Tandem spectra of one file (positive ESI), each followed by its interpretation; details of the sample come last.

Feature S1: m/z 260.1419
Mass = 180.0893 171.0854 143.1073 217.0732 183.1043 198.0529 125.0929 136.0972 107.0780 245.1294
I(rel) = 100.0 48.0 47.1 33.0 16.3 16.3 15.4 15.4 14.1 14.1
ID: Small ions: 143.1073 C8H15O2+. Retention time: 1.0 min.

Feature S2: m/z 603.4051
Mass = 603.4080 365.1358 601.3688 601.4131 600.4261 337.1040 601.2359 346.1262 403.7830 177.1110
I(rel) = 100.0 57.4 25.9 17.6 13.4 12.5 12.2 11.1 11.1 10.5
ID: Unknown. Retention time: 7.1 min.

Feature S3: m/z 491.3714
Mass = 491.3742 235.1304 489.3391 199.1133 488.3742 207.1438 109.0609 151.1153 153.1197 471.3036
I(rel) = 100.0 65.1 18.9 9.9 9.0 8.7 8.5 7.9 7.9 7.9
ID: Not annotated. Retention time: 8.3 min.

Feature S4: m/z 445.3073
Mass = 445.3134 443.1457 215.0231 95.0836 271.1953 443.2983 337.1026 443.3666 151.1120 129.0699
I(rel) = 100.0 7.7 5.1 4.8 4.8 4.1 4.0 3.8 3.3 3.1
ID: Small ions: 151.1120 C10H15O+, 129.0699 C10H9+. Retention time: 5.6 min.

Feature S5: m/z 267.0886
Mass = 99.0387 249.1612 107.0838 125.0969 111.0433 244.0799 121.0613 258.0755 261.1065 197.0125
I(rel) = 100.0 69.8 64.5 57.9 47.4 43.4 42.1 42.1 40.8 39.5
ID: Not annotated. Retention time: 3.1 min.

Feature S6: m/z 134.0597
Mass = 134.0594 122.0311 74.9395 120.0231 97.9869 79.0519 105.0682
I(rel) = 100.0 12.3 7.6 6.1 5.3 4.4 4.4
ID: Tentative composition C8H8NO+. Retention time: 2.2 min.

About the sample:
Source: Homo sapiens
Instrument: maXis
Preparation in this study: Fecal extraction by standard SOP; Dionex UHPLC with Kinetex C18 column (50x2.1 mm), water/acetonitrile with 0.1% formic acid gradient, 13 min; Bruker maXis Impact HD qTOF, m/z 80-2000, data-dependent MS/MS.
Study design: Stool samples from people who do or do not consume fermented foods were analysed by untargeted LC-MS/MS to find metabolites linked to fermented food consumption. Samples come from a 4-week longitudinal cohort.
Sample metadata: material: feces
Project: Danone fermentation study
Accession: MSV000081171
